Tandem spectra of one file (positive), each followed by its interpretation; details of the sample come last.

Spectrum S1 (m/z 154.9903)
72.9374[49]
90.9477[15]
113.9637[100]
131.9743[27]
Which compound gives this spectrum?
Likely inorganic or metal-containing ion. Estimated probability 0.80. RT = 3.0 min

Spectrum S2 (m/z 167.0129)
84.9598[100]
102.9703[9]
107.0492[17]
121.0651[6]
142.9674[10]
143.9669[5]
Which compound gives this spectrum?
Probably not a sample metabolite as such: calcium adduct ion, CaC5H7N2O2+. Estimated probability 0.86. RT = 2.9 min

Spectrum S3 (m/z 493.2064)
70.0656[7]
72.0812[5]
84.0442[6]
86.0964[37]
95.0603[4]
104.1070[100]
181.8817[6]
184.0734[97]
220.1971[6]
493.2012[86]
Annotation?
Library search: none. Candidate ion formulas, none certain: C26H29N4O6+ 0.10. Small ions: 104.1070 C5H14NO+, 86.0964 C5H12N+, 84.0442 C4H6NO+, 72.0812 C4H10N+, 70.0656 C4H8N+. Possible markers: 104.1070 (choline). RT = 3.0 min

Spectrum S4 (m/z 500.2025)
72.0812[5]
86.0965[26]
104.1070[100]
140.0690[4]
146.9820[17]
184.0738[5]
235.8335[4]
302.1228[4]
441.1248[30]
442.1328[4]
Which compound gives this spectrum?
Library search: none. Formula: undetermined. Small ions: 104.1070 C5H14NO+, 86.0965 C5H12N+, 72.0812 C4H10N+. Possible markers: 104.1070 (choline). RT = 2.9 min

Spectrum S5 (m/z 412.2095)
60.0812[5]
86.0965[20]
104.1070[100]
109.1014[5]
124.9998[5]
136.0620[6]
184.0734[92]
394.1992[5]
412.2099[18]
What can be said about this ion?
Tentatively the lipid LPC 9:1;O (C17H34NO8P, [M+H]+). Estimated probability 0.76. RT = 2.7 min

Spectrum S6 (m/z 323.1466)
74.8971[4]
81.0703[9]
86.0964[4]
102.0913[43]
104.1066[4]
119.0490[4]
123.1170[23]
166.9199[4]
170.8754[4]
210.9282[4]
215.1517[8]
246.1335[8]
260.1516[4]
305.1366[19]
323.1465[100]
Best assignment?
Best ion formula, uncertain: C15H24NaO6+. This ion alone may not settle the call. RT = 2.8 min

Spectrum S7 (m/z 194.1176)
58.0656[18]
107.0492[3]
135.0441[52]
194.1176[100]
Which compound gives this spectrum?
Tentatively (4-carboxyphenyl)methyl-trimethylazanium, C[N+](C)(C)Cc1ccc(C(=O)O)cc1 (C11H16NO2, [M]+). Estimated probability 0.58. RT = 2.7 min.
Structure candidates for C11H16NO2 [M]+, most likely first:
  (4-carboxyphenyl)methyl-trimethylazanium, C[N+](C)(C)Cc1ccc(C(=O)O)cc1: 0.58
  (3-carboxyphenyl)methyl-trimethylazanium, C[N+](C)(C)Cc1cccc(C(=O)O)c1: 0.06
  none of these: 0.36

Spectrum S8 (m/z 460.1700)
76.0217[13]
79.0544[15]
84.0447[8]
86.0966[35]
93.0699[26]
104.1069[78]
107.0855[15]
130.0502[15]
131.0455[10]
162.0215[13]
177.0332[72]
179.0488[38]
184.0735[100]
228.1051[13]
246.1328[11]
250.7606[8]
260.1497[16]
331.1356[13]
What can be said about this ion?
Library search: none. Formula: undetermined. Small ions: 107.0855 C8H11+, 104.1069 C5H14NO+, 93.0699 C7H9+, 86.0966 C5H12N+, 79.0544 C6H7+. Possible markers: 104.1069 (choline). RT = 3.0 min

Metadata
Organism: Mus musculus
Instrument: Q Exactive
Preparation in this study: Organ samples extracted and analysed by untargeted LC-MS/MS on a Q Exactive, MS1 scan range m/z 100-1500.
Sample metadata: material: heart; sex: female
Dataset: ABX 3D Mouse Plates 22-28
Keywords: 3DMouse
MassIVE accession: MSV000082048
